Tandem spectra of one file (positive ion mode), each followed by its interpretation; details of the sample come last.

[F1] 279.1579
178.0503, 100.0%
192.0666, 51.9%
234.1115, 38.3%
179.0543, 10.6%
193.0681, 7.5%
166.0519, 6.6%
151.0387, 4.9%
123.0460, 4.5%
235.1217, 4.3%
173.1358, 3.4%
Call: Ion formula C16H23O4+; adduct and structure open. This scan alone may not settle the call. Much of the strong signal is not assigned to this ion. It comes off at 3.5 min.

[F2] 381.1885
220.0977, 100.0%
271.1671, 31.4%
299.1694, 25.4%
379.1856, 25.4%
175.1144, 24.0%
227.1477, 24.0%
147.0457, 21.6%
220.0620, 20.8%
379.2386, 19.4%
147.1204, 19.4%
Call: Ion formula probably C20H29O7+. The call may need more than this one scan. Much of the strong signal is not assigned to this ion. It comes off at 3.6 min.

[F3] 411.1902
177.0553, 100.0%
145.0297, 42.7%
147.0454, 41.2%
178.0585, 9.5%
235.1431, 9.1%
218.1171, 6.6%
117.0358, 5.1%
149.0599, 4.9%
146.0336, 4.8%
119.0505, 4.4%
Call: Likely COc1cc(C=CC(=O)NCCCCNC(=O)C=Cc2ccc(O)cc2)ccc1O (C23H26N2O5, [M+H]+). Likely class: Cinnamic acids and derivatives. It comes off at 3.6 min.
Candidates for C23H26N2O5 [M+H]+, with the chance of each: COc1cc(C=CC(=O)NCCCCNC(=O)C=Cc2ccc(O)cc2)ccc1O: 0.72 | Coumaroyl feruloylputrescine, COc1cc(C=CC(=O)N(CCCCN)C(=O)C=Cc2ccc(O)cc2)ccc1O: 0.04 | not listed: 0.24
Annotated peaks: m/z 177.0553 C10H9O3+ feruloyl acylium | m/z 149.0599 C9H9O2+ | m/z 147.0454 C9H7O2+ coumaroyl acylium | m/z 145.0297 C9H5O2+ | m/z 119.0505 C8H7O+ from *C=Cc1ccc(O)cc1

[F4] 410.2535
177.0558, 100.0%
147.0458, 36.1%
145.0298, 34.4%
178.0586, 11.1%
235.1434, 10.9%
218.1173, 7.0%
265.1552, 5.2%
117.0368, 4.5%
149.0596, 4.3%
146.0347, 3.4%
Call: Ion formula probably C22H36NO6+. It comes off at 3.7 min.
Candidates for C22H32O6 [M+NH4]+, with the chance of each: COc1cc(C=CC(=O)OCCCCCCCCCCCC(=O)O)ccc1O (in silico): 0.15 | not listed: 0.85
Annotated peaks: m/z 218.1173 C13H16NO2+ | m/z 177.0558 C10H9O3+ | m/z 149.0596 C9H9O2+ | m/z 147.0458 C9H7O2+ | m/z 145.0298 C9H5O2+

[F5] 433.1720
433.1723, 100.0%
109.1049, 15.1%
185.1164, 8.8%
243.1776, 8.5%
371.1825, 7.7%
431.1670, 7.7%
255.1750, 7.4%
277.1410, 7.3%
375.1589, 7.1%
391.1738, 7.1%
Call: Ion formula probably C23H26N2NaO5+. Another ion of the same compound would help confirm this. It comes off at 3.8 min.

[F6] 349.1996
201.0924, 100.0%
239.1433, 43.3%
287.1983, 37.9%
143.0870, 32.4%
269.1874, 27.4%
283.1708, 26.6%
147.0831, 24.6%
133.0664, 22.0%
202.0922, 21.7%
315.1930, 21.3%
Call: Ion formula C20H29O5+; adduct and structure open. This scan alone may not settle the call. It comes off at 3.8 min.

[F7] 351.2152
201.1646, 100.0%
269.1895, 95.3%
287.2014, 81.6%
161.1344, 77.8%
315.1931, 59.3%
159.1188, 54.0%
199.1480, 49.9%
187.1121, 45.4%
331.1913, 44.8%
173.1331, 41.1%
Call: C20H31O5+; most likely C20H30O5 as [M+H]+. No structure assigned. It comes off at 3.9 min.

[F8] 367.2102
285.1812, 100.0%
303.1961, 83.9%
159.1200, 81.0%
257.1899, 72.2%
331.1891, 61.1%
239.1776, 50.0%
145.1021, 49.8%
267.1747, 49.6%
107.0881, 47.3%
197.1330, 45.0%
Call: C20H31O6+; most likely C20H30O6 as [M+H]+. No structure assigned. It comes off at 3.9 min.

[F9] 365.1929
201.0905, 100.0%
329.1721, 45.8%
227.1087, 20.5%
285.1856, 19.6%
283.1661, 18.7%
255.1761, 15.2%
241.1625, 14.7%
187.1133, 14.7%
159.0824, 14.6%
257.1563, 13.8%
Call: Ion formula probably C20H29O6+. The call may need more than this one scan. It comes off at 4.0 min.

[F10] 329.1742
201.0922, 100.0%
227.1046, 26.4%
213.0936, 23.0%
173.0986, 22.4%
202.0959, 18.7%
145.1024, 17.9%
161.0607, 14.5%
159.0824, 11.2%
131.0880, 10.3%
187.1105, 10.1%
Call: C20H25O4+; most likely C20H24O4 as [M+H]+. No structure assigned. It comes off at 4.0 min.
Annotated peaks: m/z 213.0936 C14H13O2+ | m/z 201.0922 C13H13O2+ | m/z 161.0607 C10H9O2+ | m/z 145.1024 C11H13+

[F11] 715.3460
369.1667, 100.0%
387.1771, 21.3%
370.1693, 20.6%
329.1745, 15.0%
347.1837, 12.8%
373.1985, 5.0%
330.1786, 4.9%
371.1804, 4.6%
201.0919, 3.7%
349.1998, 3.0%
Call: Ion formula probably C40H52NaO10+. It comes off at 4.0 min.
Annotated peaks: m/z 387.1771 C29H23O+ | m/z 347.1837 C18H28NaO5+

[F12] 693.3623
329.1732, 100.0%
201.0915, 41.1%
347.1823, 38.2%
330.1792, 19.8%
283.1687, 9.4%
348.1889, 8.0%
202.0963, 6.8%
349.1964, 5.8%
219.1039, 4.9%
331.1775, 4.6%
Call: Ion formula probably C40H53O10+. Another ion of the same compound would help confirm this. It comes off at 4.0 min.

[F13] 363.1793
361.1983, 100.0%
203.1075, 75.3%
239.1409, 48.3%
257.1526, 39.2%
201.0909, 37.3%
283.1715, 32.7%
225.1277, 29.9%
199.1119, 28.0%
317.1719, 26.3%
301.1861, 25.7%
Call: C20H27O6+; most likely C20H26O6 as [M+H]+. No structure assigned. It comes off at 4.0 min.

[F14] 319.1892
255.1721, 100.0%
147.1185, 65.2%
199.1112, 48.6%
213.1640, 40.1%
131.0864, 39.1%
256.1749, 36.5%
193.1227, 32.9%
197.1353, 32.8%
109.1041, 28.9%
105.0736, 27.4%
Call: Small ions: 147.1185 C11H15+, 131.0864 C10H11+. It comes off at 4.1 min.

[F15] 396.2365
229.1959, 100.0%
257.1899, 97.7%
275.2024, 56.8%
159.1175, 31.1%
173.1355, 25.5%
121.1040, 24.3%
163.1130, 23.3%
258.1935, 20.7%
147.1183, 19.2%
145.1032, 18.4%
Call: Ion formula probably C21H34NO6+. It comes off at 4.1 min.
Annotated peaks: m/z 275.2024 C18H27O2+ | m/z 257.1899 C18H25O+ | m/z 229.1959 C17H25+ | m/z 163.1130 C11H15O+ | m/z 159.1175 C12H15+ | m/z 147.1183 C11H15+

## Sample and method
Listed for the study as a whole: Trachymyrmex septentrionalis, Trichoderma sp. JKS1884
Acquired on: maXis
Treatment: untreated (dry)
Material: fungus garden
Extract: dichloromethane:methanol 2:1
Time: day 0
Dataset: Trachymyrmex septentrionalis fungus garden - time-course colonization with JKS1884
